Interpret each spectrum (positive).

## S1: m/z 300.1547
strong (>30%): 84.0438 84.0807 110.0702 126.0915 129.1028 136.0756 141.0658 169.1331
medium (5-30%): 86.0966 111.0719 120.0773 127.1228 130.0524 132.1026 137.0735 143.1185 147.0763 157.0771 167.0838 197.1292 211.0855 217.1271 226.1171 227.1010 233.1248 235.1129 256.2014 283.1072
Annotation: Small ions: 127.1228 C7H15N2+, 86.0966 C5H12N+, 84.0807 C5H10N+. Often a marker: 86.0966 (leucine or isoleucine immonium), 84.0807 (lysine or pipecolate immonium); isomers are possible. Formula candidates: C13H22N3O5+, score 0.18. It comes off at 2.5 min.

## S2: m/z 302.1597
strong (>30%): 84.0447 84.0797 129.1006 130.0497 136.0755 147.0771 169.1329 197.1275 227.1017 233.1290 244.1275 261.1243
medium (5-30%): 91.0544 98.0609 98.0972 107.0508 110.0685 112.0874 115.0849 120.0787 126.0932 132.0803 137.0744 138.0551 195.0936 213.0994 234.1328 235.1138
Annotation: Small ions: 126.0932 C7H12NO+, 115.0849 C5H11N2O+, 98.0972 C6H12N+, 84.0797 C5H10N+. Often a marker: 84.0797 (lysine or pipecolate immonium); isomers are possible. It comes off at 2.6 min.

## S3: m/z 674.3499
strong (>30%): 244.1297
medium (5-30%): 147.0769 [C5H11N2O3+] 233.1283 [C13H17N2O2+] 245.1315 261.1232 [C14H17N2O3+] 268.1646 504.2445
weak (<5%): 227.1035 407.1921 505.2464
Annotation: [M+H]+ of C32H47N7O9; a weak lead is CC(N)C(=O)NC(C(=O)N1CCCC1C(=O)NC(Cc1ccc(O)cc1)C(=O)N1CCCC1C(=O)NC(CCC(N)=O)C(=O)O)C(C)C or something close to it. Estimated probability 0.51. It comes off at 2.6 min.
Ranked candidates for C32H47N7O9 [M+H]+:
  CC(N)C(=O)NC(C(=O)N1CCCC1C(=O)NC(Cc1ccc(O)cc1)C(=O)N1CCCC1C(=O)NC(CCC(N)=O)C(=O)O)C(C)C (0.51)
  something else (0.49)

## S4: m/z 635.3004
strong (>30%): 136.0757 [C8H10NO+] 181.0968 [C9H13N2O2+] 215.1382 [C10H19N2O3+] 244.1286 [C10H18N3O4+] 292.1285 341.1810 421.1710
medium (5-30%): 118.0859 [C5H12NO2+] 147.0756 [C5H11N2O3+] 182.1000 195.1128 [C10H15N2O2+] 209.0909 216.1408 217.1172 [C9H17N2O4+] 229.1542 [C11H21N2O3+] 241.0805 245.1266 258.1092 [C10H16N3O5+] 264.1334 267.1155 275.1022 293.1313 326.1695 342.1843 344.1804 392.1584 422.1739 635.2942
Annotation: Ion C29H43N6O10+, likely [M+H]+ of C29H42N6O10; structure open. Likely class: Carboxylic acids and derivatives. This scan alone may not settle the call. Estimated probability 0.88. It comes off at 2.6 min.
Ranked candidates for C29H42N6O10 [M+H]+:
  CC(C)C(NC(=O)C1CCCN1C(=O)C(CCC(=O)O)NC(=O)C(CCC(N)=O)NC(=O)C(N)Cc1ccc(O)cc1)C(=O)O (in silico) (0.19)
  something else (0.81)

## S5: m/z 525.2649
strong (>30%): 147.0760 [C5H11N2O3+] 244.1289 [C10H18N3O4+]
medium (5-30%): 110.0715 [C5H8N3+] 217.1184 227.1066 245.1302 314.1700
weak (<5%): 86.0970 129.1021 130.0500 [C5H8NO3+] 183.1482 211.1436 213.1226 226.1183
Annotation: Ion C23H37N6O8+, likely [M+H]+ of C23H36N6O8; structure open. Likely class: Polypeptides. Estimated probability 0.86. It comes off at 2.7 min.
Ranked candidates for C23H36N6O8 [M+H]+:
  CC(C)CC(NC(=O)CNC(=O)C1CCC(=O)N1)C(=O)N1CCCC1C(=O)NC(CCC(N)=O)C(=O)O (in silico) (0.06)
  CCC(C)C(NC(=O)CNC(=O)C1CCC(=O)N1)C(=O)N1CCCC1C(=O)NC(CCC(N)=O)C(=O)O (in silico) (0.04)
  something else (0.90)

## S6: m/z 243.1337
strong (>30%): 84.0447 [C4H6NO+] 86.0966 [C5H12N+] 132.1028 [C6H14NO2+] 182.0835 [C9H12NO3+ (loss of C2H7NO)]
medium (5-30%): 85.0475 87.1019 103.0524 [C8H7+] 110.0695 114.0524 120.0823 [C8H10N+] 125.0721 [C6H9N2O+] 129.0637 129.1050 130.0485 [C5H8NO3+] 130.0669 [C9H8N+] 130.0880 [C6H12NO2+] 139.0848 [C7H11N2O+] 152.1059 [C9H14NO+ (loss of C2H5NO3)] 153.0656 [C7H9N2O2+ (loss of C4H10O2)] 155.0710 [C8H11O3+ (loss of C3H8N2O)] 160.1088 164.0759 169.0750 170.0786 197.1309 [C10H17N2O2+ (loss of CH2O2)] 198.1009 217.1304 241.1485
Annotation: Ion C11H19N2O4+, likely [M+H]+ of C11H18N2O4; structure open. Likely class: Carboxylic acids and derivatives. Estimated probability 0.80. It comes off at 2.7 min.
Ranked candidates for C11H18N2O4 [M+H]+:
  Pyroglutamylleucine, CC(C)CC(NC(=O)C1CCC(=O)N1)C(=O)O (0.38)
  something else (0.62)

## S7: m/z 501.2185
strong (>30%): 102.0550 [C4H8NO2+] 148.0599 [C5H10NO4+] 197.1282 [C10H17N2O2+] 241.0811 [C10H13N2O5+] 259.0912
medium (5-30%): 84.0452 [C4H6NO+] 84.0810 [C5H10N+] 86.0965 [C5H12N+] 110.0723 [C5H8N3+] 129.0656 [C5H9N2O2+] 129.1033 [C6H13N2O+] 130.0497 [C5H8NO3+] 141.0641 [C6H9N2O2+] 153.1014 [C8H13N2O+] 169.1326 [C9H17N2O+] 181.0961 [C9H13N2O2+] 183.1140 [C9H15N2O2+] 195.0767 [C9H11N2O3+] 198.1300 213.0853 215.1391 [C10H19N2O3+] 225.1226 [C11H17N2O3+] 226.1222 [C15H16NO+] 244.1285 [C10H18N3O4+] 244.1647 [C11H22N3O3+] 260.0941 263.1383 354.1634
Annotation: Ion C21H33N4O10+, likely [M+H]+ of C21H32N4O10; structure open. Likely class: Polypeptides. Estimated probability 0.86. It comes off at 2.7 min.
Ranked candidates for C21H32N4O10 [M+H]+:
  CCC(C)C(NC(=O)C1CCC(=O)N1)C(=O)NC(CCC(=O)O)C(=O)NC(CCC(=O)O)C(=O)O (in silico) (0.06)
  CC(C)CC(NC(=O)C1CCC(=O)N1)C(=O)NC(CCC(=O)O)C(=O)NC(CCC(=O)O)C(=O)O (in silico) (0.06)
  something else (0.88)

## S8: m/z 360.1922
strong (>30%): 116.0706 [C5H10NO2+] 120.0807 [C8H10N+] 169.0756 [C11H9N2+] 217.1337 [C13H17N2O+] 263.1391 [C14H19N2O3+ (loss of C5H7NO)]
medium (5-30%): 98.0597 [C5H8NO+] 144.0807 [C10H10N+] 166.0846 [C9H12NO2+] 170.0800 197.0708 [C12H9N2O+] 215.0794 [C12H11N2O2+] 218.1374 229.1538 [C11H21N2O3+] 245.1269 [C14H17N2O2+] 264.1413 360.1898 [precursor]
weak (<5%): 121.0830 126.0546 [C6H8NO2+] 171.0899 201.1252 265.1439
Annotation: [M+H]+ of C19H25N3O4; a weak lead is Pro-Phe-Pro, O=C(NC(Cc1ccccc1)C(=O)N1CCCC1C(=O)O)C1CCCN1 or something close to it. Estimated probability 0.51. It comes off at 2.8 min.
Ranked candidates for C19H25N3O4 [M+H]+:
  Pro-Phe-Pro, O=C(NC(Cc1ccccc1)C(=O)N1CCCC1C(=O)O)C1CCCN1 (0.37)
  Phe-Pro-Pro, NC(Cc1ccccc1)C(=O)N1CCCC1C(=O)N1CCCC1C(=O)O (0.07)
  Pro-Pro-Phe, O=C(O)C(Cc1ccccc1)NC(=O)C1CCCN1C(=O)C1CCCN1 (0.03)
  something else (0.53)

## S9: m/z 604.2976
strong (>30%): 136.0758 [C8H10NO+] 169.1338 [C9H17N2O+] 197.1289 [C10H17N2O2+] 227.1028 [C10H15N2O4+] 233.1286 [C13H17N2O2+] 261.1237 [C14H17N2O3+] 326.1709 360.1914 489.2344 [C24H33N4O7+] 604.2977 [precursor]
medium (5-30%): 116.0705 [C5H10NO2+] 170.1367 198.1313 201.1231 [C9H17N2O3+] 228.1053 229.1177 [C10H17N2O4+] 234.1315 245.1125 [C10H17N2O5+] 262.1266 327.1732 342.1809 361.1944 441.2339 442.2353 461.2379 [C23H33N4O6+] 490.2369
weak (<5%): 298.1740 462.2426
Annotation: [M+H]+ of C29H41N5O9; probably beta-casochemotide-1, CC(C)C(NC(=O)C1CCCN1C(=O)C(N)Cc1ccc(O)cc1)C(=O)NC(CCC(=O)O)C(=O)N1CCCC1C(=O)O or a near isomer. Likely class: Polypeptides. Estimated probability 0.74. It comes off at 2.8 min.
Ranked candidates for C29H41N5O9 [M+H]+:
  beta-casochemotide-1, CC(C)C(NC(=O)C1CCCN1C(=O)C(N)Cc1ccc(O)cc1)C(=O)NC(CCC(=O)O)C(=O)N1CCCC1C(=O)O (0.74)
  something else (0.26)

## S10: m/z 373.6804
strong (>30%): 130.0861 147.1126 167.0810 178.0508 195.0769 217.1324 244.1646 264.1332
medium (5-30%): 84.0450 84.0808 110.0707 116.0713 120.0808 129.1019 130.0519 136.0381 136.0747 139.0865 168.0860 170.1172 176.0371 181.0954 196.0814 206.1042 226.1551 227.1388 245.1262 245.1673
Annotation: Small ions: 116.0713 C5H10NO2+, 84.0808 C5H10N+, 84.0450 C4H6NO+. Often a marker: 84.0808 (lysine or pipecolate immonium), 84.0450 (glutamate or glutamine fragment); isomers are possible. It comes off at 2.9 min.

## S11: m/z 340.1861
strong (>30%): 181.0970 [C9H13N2O2+] 209.0923 [C10H13N2O3+]
medium (5-30%): 84.0456 [C4H6NO+] 84.0799 [C5H10N+] 86.0962 [C5H12N+] 98.0604 [C5H8NO+] 110.0723 [C5H8N3+] 120.0842 128.0721 [C6H10NO2+] 129.1027 [C6H13N2O+] 130.0474 130.0657 [C9H8N+] 136.0753 [C8H10NO+] 143.1150 147.0715 156.1003 [C8H14NO2+] 158.0582 175.1182 181.1339 [C10H17N2O+] 183.1220 183.1514 [C10H19N2O+] 192.1174 195.0816 [C14H11O+] 223.0868 [C14H11N2O+] 223.1294 [C8H19N2O5+] 227.1347 229.1535 [C11H21N2O3+]
weak (<5%): 182.1027
Annotation: Ion C16H26N3O5+, likely [M+H]+ of C16H25N3O5; structure open. Estimated probability 0.79. It comes off at 2.9 min.

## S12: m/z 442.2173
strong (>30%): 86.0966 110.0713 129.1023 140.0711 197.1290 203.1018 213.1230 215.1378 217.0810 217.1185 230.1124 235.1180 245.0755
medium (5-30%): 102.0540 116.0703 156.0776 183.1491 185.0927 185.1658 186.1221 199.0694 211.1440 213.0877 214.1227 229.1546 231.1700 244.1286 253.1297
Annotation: Small ions: 116.0703 C5H10NO2+, 102.0540 C4H8NO2+, 86.0966 C5H12N+. Often a marker: 86.0966 (leucine or isoleucine immonium); isomers are possible. It comes off at 2.9 min.

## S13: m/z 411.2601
strong (>30%): 153.1028 [C8H13N2O+] 169.1339 [C9H17N2O+] 197.1285 [C10H17N2O2+] 215.1395 [C10H19N2O3+] 298.1764 [C14H24N3O4+]
medium (5-30%): 98.0966 [C6H12N+] 112.1124 [C7H14N+] 113.0715 [C5H9N2O+] 141.1384 [C8H17N2+] 154.1056 181.0975 [C9H13N2O2+] 216.1422 299.1786
weak (<5%): 139.1222 [C8H15N2+] 170.1374 198.1312 213.1233
Annotation: Ion C20H35N4O5+, likely [M+H]+ of C20H34N4O5; structure open. Estimated probability 0.87. It comes off at 2.9 min.

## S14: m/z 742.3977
strong (>30%): 284.1247 383.1922 397.2076 496.2760 742.3990 [precursor]
medium (5-30%): 155.0815 [C7H11N2O2+] 169.1338 [C9H17N2O+] 185.1642 [C10H21N2O+] 197.1283 [C10H17N2O2+] 213.1589 [C11H21N2O2+] 244.1638 [C11H22N3O3+] 247.1280 254.1487 256.1286 285.1270 300.1562 314.1715 355.1970 369.2135 384.1965 398.2101 415.2167 468.2805 497.2789 567.3496 595.3444 643.3290 [C28H47N6O11+ (loss of C5H9NO)] 644.3315
Annotation: [M+H]+ of C33H55N7O12; a weak lead is CCC(C)C(NC(=O)C(CCC(=O)O)NC(=O)CNC(=O)C1CCCN1C(=O)C(N)C(C)C)C(=O)NC(C(=O)NC(CCC(=O)O)C(=O)O)C(C)C or something close to it. Estimated probability 0.62. It comes off at 3.0 min.
Ranked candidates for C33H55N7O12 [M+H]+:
  CCC(C)C(NC(=O)C(CCC(=O)O)NC(=O)CNC(=O)C1CCCN1C(=O)C(N)C(C)C)C(=O)NC(C(=O)NC(CCC(=O)O)C(=O)O)C(C)C (0.62)
  CC(C)CC(NC(=O)C(CCC(=O)O)NC(=O)CNC(=O)C1CCCN1C(=O)C(N)C(C)C)C(=O)NC(C(=O)NC(CCC(=O)O)C(=O)O)C(C)C (in silico) (0.03)
  something else (0.35)

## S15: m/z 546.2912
strong (>30%): 233.1286 [C13H17N2O2+] 261.1228 [C14H17N2O3+]
medium (5-30%): 116.0704 [C5H10NO2+] 129.1020 [C6H13N2O+] 136.0752 [C8H10NO+] 143.1179 [C7H15N2O+] 171.1136 [C8H15N2O2+] 181.0969 [C9H13N2O2+] 199.1078 [C9H15N2O3+] 209.0925 [C10H13N2O3+] 227.1026 [C10H15N2O4+] 234.1314 244.1660 [C11H22N3O3+] 245.1130 [C10H17N2O5+] 262.1270 268.1644 279.1343 [C14H19N2O4+] 376.1852
weak (<5%): 86.0966 183.1485 [C10H19N2O+] 211.1427 215.1395 [C10H19N2O3+] 217.0814 [C8H13N2O5+] 229.1544 [C11H21N2O3+] 245.0778 257.1019 280.1354 377.1877
Annotation: [M+H]+ of C27H39N5O7; a weak lead is CC(N)C(=O)NC(C(=O)N1CCCC1C(=O)NC(Cc1ccc(O)cc1)C(=O)N1CCCC1C(=O)O)C(C)C or something close to it. Likely class: Polypeptides. Estimated probability 0.62. It comes off at 3.0 min.
Ranked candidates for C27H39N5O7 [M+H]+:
  CC(N)C(=O)NC(C(=O)N1CCCC1C(=O)NC(Cc1ccc(O)cc1)C(=O)N1CCCC1C(=O)O)C(C)C (0.62)
  something else (0.38)

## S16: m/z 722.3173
strong (>30%): 428.2141
medium (5-30%): 226.1187 [C10H16N3O3+] 267.1162 314.1700 323.1712 328.1646 331.1611 392.1627 429.2165 722.3184 [precursor]
weak (<5%): 195.1129 [C10H15N2O2+] 203.1169 216.0982 217.0811 217.1179 295.1109 341.1809 430.2175
Annotation: Ion C32H48N7O10S+, likely [M+H]+ of C32H47N7O10S; structure open. Estimated probability 0.81. It comes off at 3.0 min.
Ranked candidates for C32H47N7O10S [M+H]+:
  CS(=O)CCC(N)C(=O)NC(Cc1ccccc1)C(=O)N1CCCC1C(=O)N1CCCC1C(=O)NC(CCC(N)=O)C(=O)NC(CO)C(=O)O (in silico) (0.20)
  something else (0.80)

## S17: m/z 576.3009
strong (>30%): 110.0711 [C5H8N3+] 217.1185 235.1183 266.1243 314.1705
medium (5-30%): 120.0798 129.1025 [C6H13N2O+] 155.0904 [C4H12N4NaO+] 183.1485 195.1124 201.1225 209.0921 217.0825 218.1223 229.1538 244.1289 244.1653 249.0963 259.1346 [C16H19O3+] 267.1259 279.1337 315.1656 363.1768 376.1855 419.7182 500.2349 [C24H35N3NaO7+ (loss of C2H8N2O)] 573.3133 574.3167
Annotation: Ion C26H43N5NaO8+, likely [M+Na]+ of C26H43N5O8; structure open. Another ion of the same compound would help confirm this. Estimated probability 0.73. It comes off at 3.0 min.

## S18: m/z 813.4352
strong (>30%): 211.1441 217.1185 312.1916 318.1663 528.3030 597.3240 813.4349 [precursor]
medium (5-30%): 183.1493 [C10H19N2O+] 187.0713 199.1077 [C9H15N2O3+] 215.1382 228.1705 [C11H22N3O2+] 268.1650 [C13H22N3O3+] 284.1243 286.1394 294.1804 313.1943 319.1686 359.1917 383.1916 387.1859 496.2752 498.2559 510.2905 529.3049 569.3281 579.3119 598.3265
Annotation: Ion C36H61N8O13+, likely [M+H]+ of C36H60N8O13; structure open. Estimated probability 0.81. It comes off at 3.0 min.

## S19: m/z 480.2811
strong (>30%): 155.0817 [C7H11N2O2+] 183.1492 [C10H19N2O+] 337.2231 [C17H29N4O3+]
medium (5-30%): 127.0865 [C6H11N2O+] 156.0835 184.1523 211.1436 [C11H19N2O2+] 240.1700 [C12H22N3O2+] 252.1340 [C12H18N3O3+] 253.1346 268.1650 [C13H22N3O3+] 338.2261 365.2174 [C18H29N4O4+] 480.2792 [precursor]
weak (<5%): 86.0969 110.0726 116.0710 [C5H10NO2+] 229.1544 241.1722 326.2046 366.2207
Annotation: [M+H]+ of C23H37N5O6; a weak lead is CCC(C)C(NC(=O)C1CCCN1C(=O)CNC(=O)C1CCCN1)C(=O)N1CCCC1C(=O)O or something close to it. Likely class: Polypeptides. Estimated probability 0.56. It comes off at 3.0 min.
Ranked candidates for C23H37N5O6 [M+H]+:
  CCC(C)C(NC(=O)C1CCCN1C(=O)CNC(=O)C1CCCN1)C(=O)N1CCCC1C(=O)O (0.56)
  CC(C)CC(NC(=O)C1CCCN1C(=O)CNC(=O)C1CCCN1)C(=O)N1CCCC1C(=O)O (in silico) (0.03)
  something else (0.41)

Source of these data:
Source given for the study: environmental samples
Acquired on: maXis
Preparation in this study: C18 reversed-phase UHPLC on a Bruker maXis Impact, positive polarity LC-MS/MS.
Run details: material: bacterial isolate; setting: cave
Study: Cave Bacteria Metabolic Profiling
